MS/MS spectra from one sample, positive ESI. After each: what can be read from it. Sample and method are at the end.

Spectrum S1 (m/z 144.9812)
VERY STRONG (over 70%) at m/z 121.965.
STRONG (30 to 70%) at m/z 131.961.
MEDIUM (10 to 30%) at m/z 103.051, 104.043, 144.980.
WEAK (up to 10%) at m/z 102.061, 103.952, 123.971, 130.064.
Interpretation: Tentative composition C5H2N2NaS+. This scan alone may not settle the call. Much of the strong signal is not assigned to this ion. Elutes at 579 s.

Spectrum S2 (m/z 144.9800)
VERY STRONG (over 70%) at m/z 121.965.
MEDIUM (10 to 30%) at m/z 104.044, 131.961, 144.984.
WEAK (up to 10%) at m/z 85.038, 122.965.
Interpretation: Ion formula C2H7ClO3P+; adduct and structure open. This scan alone may not settle the call. Much of the strong signal is not assigned to this ion. Elutes at 580 s.

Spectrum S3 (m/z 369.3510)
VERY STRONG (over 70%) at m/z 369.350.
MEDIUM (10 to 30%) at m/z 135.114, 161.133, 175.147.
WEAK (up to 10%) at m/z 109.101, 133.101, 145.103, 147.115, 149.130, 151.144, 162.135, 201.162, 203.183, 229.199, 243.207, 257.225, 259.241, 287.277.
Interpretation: Tentative composition C27H45+. Elutes at 581 s.

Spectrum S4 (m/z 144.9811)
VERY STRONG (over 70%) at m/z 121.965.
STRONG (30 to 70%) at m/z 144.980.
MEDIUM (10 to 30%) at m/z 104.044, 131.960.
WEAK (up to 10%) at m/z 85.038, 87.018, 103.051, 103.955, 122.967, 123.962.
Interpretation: Tentative composition C5H2N2NaS+. This scan alone may not settle the call. Much of the strong signal is not assigned to this ion. Elutes at 582 s.

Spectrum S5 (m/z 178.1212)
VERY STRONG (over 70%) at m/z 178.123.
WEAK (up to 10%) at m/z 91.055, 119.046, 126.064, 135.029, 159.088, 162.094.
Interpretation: Ion formula C11H16NO+; adduct and structure open. This scan alone may not settle the call. Elutes at 584 s.

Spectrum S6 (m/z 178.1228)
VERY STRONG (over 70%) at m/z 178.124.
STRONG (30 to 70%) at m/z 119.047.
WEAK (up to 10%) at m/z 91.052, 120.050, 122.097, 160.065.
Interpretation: C11H16NO+; most likely C11H15NO as [M+H]+. No structure assigned. Confidence 0.89. Elutes at 585 s.
Peaks: 122.097 C8H12N+ (loss of C3H4O); 119.047 C8H7O+ (loss of C3H9N); 91.052 C7H7+ (loss of C4H9NO)

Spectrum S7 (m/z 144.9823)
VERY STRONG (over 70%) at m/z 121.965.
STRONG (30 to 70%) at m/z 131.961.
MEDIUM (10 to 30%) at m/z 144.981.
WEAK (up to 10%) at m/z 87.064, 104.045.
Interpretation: Ion formula C2H7ClO3P+; adduct and structure open. This scan alone may not settle the call. Much of the strong signal is not assigned to this ion. Elutes at 586 s.

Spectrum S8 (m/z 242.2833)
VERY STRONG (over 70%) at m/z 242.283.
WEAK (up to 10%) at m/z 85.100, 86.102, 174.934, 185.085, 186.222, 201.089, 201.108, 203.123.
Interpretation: Ion formula C16H36N+; adduct and structure open. Elutes at 587 s.

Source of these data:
Species: Homo sapiens
MS platform: maXis
Preparation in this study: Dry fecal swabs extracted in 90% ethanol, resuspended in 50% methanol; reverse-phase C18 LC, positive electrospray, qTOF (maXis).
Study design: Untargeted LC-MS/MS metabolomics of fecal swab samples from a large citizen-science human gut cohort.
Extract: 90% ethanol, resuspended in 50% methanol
Clinical group: unhealthy (not otherwise specified)
Material: feces
Title: AmericanGut3K dataset
Keywords: Fecal
Accession: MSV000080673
